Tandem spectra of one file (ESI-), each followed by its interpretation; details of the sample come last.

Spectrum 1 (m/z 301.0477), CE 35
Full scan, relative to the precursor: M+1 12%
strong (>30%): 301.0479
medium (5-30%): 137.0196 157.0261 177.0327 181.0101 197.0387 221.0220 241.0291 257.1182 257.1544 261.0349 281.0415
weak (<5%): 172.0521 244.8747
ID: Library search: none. No formula scored well. Losses from the precursor: HF to 281.0415. Retention time: 86 s.

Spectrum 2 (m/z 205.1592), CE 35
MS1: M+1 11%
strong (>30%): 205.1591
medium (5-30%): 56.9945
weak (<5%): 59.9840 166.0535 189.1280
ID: Ion formula probably C14H21O-. May be an in-source fragment. Retention time: 87 s.

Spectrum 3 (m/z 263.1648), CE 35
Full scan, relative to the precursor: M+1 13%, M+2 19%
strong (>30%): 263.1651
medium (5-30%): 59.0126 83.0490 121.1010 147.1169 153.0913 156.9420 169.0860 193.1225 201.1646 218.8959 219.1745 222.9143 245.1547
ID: Ion formula C16H23O3-; adduct and structure open. This scan alone may not settle the call. Retention time: 88 s.

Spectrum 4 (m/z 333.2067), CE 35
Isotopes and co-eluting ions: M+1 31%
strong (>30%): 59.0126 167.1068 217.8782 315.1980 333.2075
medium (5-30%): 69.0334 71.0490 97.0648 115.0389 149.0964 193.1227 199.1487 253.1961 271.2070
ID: C20H29O4-; most likely C20H30O4 as [M-H]-. No structure assigned. Retention time: 89 s.

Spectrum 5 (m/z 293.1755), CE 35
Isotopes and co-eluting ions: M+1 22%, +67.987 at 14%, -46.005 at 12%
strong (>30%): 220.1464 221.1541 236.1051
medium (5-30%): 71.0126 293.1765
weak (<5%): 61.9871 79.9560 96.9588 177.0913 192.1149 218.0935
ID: Ion formula C17H25O4-; adduct and structure open. This scan alone may not settle the call. Retention time: 90 s.

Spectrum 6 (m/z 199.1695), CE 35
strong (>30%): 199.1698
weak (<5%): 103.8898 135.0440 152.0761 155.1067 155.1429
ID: Ion formula probably C12H23O2-. This scan alone may not settle the call. Retention time: 92 s.

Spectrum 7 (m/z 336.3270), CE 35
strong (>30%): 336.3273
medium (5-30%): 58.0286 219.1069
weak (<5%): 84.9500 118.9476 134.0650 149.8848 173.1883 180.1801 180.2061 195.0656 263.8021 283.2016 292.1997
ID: Ion formula probably C22H42NO-. This scan alone may not settle the call. Retention time: 94 s.

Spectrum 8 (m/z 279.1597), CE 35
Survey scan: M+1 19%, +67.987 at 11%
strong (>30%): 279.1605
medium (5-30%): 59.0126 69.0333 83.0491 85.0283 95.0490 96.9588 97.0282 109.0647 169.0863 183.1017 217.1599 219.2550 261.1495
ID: C16H23O4-; most likely C16H24O4 as [M-H]-. No structure assigned. Retention time: 96 s.

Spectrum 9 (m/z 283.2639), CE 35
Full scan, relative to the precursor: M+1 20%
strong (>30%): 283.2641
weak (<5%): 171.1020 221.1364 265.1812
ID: Ion formula C18H35O2-; adduct and structure open. Retention time: 97 s.

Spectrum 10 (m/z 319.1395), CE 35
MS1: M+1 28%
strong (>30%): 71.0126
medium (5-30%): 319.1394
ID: Ion formula probably C14H23O8-. Retention time: 99 s.

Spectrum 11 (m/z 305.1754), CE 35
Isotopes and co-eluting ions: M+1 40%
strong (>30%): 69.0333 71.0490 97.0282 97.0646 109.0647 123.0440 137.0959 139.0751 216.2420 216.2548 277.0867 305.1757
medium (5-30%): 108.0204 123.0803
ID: Ion formula C18H25O4-; adduct and structure open. Retention time: 99 s.

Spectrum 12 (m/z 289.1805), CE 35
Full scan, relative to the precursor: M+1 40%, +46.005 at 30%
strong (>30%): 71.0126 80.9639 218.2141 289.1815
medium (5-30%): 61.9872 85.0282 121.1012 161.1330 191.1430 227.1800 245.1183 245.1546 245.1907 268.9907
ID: Ion formula probably C18H25O3-. Retention time: 100 s.

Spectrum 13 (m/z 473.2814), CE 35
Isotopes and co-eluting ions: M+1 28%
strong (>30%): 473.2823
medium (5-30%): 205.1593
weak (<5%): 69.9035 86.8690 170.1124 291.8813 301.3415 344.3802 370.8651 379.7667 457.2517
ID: Ion formula probably C28H42O4P-. This scan alone may not settle the call. Retention time: 104 s.

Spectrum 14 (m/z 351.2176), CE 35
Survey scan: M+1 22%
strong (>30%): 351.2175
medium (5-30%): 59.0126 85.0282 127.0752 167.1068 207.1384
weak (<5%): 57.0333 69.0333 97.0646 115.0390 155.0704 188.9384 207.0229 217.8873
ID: C20H31O5-; most likely C20H32O5 as [M-H]-. No structure assigned. Retention time: 104 s.

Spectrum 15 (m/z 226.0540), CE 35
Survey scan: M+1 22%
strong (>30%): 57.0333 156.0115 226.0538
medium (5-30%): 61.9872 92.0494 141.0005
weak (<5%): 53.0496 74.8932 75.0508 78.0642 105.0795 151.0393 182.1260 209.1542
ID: Ion formula C10H12NO3S-; adduct and structure open. Retention time: 104 s.

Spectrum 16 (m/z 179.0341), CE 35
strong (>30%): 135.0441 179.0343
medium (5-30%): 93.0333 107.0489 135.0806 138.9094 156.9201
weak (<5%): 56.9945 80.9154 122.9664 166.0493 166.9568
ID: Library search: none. No formula scored well. Losses from the precursor: CO2 to 135.0441. The spectrum may be mixed. Retention time: 105 s.

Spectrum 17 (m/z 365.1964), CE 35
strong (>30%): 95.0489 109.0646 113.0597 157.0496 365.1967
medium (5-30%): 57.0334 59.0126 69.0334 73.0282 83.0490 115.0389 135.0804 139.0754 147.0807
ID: C20H29O6-; most likely C20H30O6 as [M-H]-. No structure assigned. Retention time: 108 s.

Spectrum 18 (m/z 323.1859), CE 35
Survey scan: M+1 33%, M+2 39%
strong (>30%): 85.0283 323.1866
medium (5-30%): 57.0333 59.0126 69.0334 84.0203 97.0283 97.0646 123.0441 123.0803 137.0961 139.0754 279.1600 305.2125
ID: Ion formula probably C18H27O5-. Retention time: 109 s.

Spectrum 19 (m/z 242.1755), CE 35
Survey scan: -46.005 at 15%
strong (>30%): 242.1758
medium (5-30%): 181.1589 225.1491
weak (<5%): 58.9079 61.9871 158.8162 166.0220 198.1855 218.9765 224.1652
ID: Ion formula C13H24NO3-; adduct and structure open. This scan alone may not settle the call. Retention time: 112 s.

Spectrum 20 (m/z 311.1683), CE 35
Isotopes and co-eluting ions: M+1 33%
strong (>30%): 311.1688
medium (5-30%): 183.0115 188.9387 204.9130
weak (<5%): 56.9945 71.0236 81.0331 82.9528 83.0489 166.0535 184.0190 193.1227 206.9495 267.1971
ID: C17H27O3S-; most likely C17H28O3S as [M-H]-. No structure assigned. Retention time: 113 s.

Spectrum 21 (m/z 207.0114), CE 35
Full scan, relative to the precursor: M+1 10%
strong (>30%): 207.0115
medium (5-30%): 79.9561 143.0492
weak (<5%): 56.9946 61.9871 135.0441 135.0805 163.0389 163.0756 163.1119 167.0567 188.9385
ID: Tentatively 2-Naphthalenesulfonic acid, O=S(=O)(O)c1ccc2ccccc2c1 (C10H8O3S, [M-H]-). Retention time: 114 s.

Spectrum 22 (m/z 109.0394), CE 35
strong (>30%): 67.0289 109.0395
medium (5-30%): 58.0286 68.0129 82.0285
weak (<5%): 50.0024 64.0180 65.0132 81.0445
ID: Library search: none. No formula scored well. Losses from the precursor: HCN to 82.0285, C2H2O to 67.0289. Retention time: 118 s.

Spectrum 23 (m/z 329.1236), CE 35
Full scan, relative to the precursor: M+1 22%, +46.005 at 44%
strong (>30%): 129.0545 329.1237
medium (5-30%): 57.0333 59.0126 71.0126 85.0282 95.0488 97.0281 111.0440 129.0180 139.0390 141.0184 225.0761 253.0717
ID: C15H21O8-; most likely C15H22O8 as [M-H]-. No structure assigned. Retention time: 118 s.

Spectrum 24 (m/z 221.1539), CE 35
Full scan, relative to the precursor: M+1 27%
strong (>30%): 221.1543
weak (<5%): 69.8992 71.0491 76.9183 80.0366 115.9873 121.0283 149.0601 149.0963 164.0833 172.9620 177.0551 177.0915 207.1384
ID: Ion formula probably C14H21O2-. May be an in-source fragment. Retention time: 120 s.

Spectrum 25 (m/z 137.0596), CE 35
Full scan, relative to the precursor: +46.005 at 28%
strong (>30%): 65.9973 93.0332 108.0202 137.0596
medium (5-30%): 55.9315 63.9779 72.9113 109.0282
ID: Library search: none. No formula scored well. Losses from the precursor: C2H4 to 109.0282. Low-mass fragments fit 108.0202 C4H2N3O-. Retention time: 121 s.

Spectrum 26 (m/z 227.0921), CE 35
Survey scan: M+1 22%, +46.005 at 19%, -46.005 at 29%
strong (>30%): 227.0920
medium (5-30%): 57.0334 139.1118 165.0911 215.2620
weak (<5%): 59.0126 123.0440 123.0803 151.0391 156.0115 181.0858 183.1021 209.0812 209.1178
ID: Ion formula probably C11H15O5-. Retention time: 122 s.

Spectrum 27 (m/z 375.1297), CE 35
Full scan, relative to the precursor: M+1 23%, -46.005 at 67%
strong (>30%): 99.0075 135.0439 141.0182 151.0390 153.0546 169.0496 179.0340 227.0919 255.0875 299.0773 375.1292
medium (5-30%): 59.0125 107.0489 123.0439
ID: Ion formula C16H23O10-; adduct and structure open. Retention time: 122 s.

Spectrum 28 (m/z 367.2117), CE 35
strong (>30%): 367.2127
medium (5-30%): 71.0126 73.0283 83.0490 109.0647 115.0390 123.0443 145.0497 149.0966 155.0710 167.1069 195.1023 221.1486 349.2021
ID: Ion formula probably C20H31O6-. Retention time: 124 s.

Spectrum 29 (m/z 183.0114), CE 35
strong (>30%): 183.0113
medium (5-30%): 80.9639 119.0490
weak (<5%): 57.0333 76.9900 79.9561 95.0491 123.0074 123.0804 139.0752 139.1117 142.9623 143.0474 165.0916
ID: Ion formula C8H7O3S-; adduct and structure open. May be an in-source fragment. Retention time: 125 s.

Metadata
Acquired on: Q Exactive
Preparation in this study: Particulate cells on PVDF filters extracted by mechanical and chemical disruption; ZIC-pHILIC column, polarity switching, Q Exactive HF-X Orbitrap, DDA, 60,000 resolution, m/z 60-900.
Sample: latitude and longitude as deposited: 48.15 N, 123.01 W; time: 0 hours; material: marine particulate matter on filter; dose: 90 nM; setting: Puget Sound seawater, 8 m depth, summer; method: HILIC negative mode DDA; treatment: 13C7,15N-labelled homarine
Dataset: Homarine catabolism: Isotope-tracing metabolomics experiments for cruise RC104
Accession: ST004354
